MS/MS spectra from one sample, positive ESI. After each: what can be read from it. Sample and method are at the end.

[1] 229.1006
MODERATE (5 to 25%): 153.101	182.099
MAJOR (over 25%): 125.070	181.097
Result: [M+H]+ of C10H16N2O2S; a weak lead is cyclo(methionylpropyl), CSCCC1NC(=O)C2CCCN2C1=O or something close to it. Retention 2.5 min.
Assigned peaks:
m/z 125.070 C6H9N2O+ loss of C4H8OS
m/z 153.101 C8H13N2O+ loss of C2H4OS
m/z 181.097 C9H13N2O2+ loss of CH4S
Chance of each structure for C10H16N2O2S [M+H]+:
60% cyclo(methionylpropyl), CSCCC1NC(=O)C2CCCN2C1=O
40% none of these

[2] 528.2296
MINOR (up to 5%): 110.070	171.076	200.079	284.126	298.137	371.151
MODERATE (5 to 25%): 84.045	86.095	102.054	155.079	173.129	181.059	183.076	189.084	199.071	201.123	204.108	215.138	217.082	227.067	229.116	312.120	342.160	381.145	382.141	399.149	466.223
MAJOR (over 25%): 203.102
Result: Ion formula probably C22H34N5O10+. A better scan would help confirm this. Retention 2.5 min.
Assigned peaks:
m/z 84.045 C4H6NO+
m/z 86.095 C5H12N+
m/z 102.054 C4H8NO2+
m/z 110.070 C5H8N3+
m/z 171.076 C7H11N2O3+
m/z 173.129 C8H17N2O2+
m/z 183.076 C8H11N2O3+
m/z 199.071 C8H11N2O4+
m/z 201.123 C9H17N2O3+
m/z 203.102 C8H15N2O4+
m/z 215.138 C10H19N2O3+
m/z 217.082 C8H13N2O5+
m/z 227.067 C9H11N2O5+
m/z 284.126 C17H18NO3+
m/z 312.120 C13H18N3O6+
m/z 342.160 C10H24N5O8+ loss of C12H10O2
m/z 381.145 C21H21N2O5+ loss of CH13N3O5
m/z 399.149 C16H23N4O8+ loss of C6H11NO2

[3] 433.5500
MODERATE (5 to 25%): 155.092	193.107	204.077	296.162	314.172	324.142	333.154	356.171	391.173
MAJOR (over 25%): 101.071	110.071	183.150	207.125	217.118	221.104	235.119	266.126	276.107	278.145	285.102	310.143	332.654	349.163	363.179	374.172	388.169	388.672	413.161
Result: Small ions: 101.071 C4H9N2O+. Retention 2.6 min.

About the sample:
Organism: Staphylococcus aureus
Mass spectrometer: impact
Method: positive polarity, MS2
Medium: CA-MHB
Time: 4.0 h
Strain: TCH1516
Dataset: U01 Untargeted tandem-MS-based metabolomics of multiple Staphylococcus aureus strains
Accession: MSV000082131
